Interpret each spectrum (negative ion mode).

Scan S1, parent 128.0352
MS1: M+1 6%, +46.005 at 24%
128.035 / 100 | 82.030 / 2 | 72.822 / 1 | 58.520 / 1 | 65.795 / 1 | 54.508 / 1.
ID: Composition C5H6NO3-; not identified further. This scan alone may not settle the call. Elutes at 870 s. Collision energy 40.

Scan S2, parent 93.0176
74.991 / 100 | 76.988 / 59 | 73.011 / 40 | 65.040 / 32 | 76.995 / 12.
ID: Losses from the precursor: HF to 73.011. The spectrum may be mixed. Elutes at 871 s. Collision energy 40.

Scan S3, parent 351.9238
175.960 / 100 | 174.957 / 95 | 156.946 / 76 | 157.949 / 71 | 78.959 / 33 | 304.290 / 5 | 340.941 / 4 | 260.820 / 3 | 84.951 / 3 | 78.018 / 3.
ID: Likely inorganic or metal-containing ion. Elutes at 867 s. Collision energy 40.

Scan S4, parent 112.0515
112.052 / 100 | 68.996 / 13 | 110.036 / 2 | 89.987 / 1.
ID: Likely formula C4H7N3O ([M-H]-, ion C4H6N3O-). Elutes at 871 s. Collision energy 40.

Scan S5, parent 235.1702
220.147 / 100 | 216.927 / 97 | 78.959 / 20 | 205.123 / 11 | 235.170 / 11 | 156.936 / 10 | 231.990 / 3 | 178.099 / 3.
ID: Likely formula C15H24O2 ([M-H]-, ion C15H23O2-). The spectrum may be mixed. Elutes at 874 s. Collision energy 40.

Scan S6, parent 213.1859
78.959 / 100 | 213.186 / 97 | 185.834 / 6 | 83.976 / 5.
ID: Composition C13H25O2-; not identified further. Elutes at 867 s. Collision energy 40.

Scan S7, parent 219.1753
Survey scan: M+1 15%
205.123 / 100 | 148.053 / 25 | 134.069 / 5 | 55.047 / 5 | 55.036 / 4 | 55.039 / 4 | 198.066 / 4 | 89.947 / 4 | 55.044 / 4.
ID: Best ion formula, uncertain: C15H23O-. Some main peaks are unassigned, so the spectrum may be mixed. Elutes at 873 s. Collision energy 40.

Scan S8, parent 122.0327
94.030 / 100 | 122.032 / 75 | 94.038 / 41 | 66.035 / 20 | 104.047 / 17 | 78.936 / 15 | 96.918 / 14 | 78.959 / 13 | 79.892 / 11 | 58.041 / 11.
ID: Losses from the precursor: CO to 94.038. Elutes at 869 s. Collision energy 40.

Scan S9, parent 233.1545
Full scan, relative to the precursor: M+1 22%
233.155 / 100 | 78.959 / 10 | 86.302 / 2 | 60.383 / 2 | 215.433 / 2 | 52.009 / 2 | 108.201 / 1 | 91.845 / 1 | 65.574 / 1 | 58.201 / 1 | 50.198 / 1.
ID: Best ion formula, uncertain: C15H21O2-. This scan alone may not settle the call. Elutes at 870 s. Collision energy 40.

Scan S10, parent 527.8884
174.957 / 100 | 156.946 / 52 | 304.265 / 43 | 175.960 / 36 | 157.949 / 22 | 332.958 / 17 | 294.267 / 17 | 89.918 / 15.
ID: Likely inorganic or metal-containing ion. Elutes at 874 s. Collision energy 40.

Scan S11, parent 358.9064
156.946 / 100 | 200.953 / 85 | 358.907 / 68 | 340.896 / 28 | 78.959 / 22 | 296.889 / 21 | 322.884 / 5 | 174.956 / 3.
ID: Likely inorganic or metal-containing ion. Elutes at 873 s. Collision energy 40.

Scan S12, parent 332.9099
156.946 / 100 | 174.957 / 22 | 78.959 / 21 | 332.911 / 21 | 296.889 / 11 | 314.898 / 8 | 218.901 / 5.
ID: Likely inorganic or metal-containing ion. Elutes at 873 s. Collision energy 40.

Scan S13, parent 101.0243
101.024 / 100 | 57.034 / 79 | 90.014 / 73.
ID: Best ion formula, uncertain: C4H5O3-. This scan alone may not settle the call. The spectrum may be mixed. Elutes at 872 s. Collision energy 40.
Annotated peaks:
  101.024: C4H5O3- (precursor)
  57.034: C3H5O- (CO2 lost)

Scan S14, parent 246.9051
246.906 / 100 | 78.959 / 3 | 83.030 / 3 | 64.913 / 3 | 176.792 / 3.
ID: Likely inorganic or metal-containing ion. Elutes at 870 s. Collision energy 40.

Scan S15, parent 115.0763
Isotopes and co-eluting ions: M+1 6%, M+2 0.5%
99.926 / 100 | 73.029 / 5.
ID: Best ion formula, uncertain: C6H11O2-. Some main peaks are unassigned, so the spectrum may be mixed. Elutes at 871 s. Collision energy 40.

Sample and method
Mass spectrometer: Thermo Q Exactive HF-X Orbitrap
Method: data-dependent MS/MS, negative mode
Run type: pooled QC
Sample: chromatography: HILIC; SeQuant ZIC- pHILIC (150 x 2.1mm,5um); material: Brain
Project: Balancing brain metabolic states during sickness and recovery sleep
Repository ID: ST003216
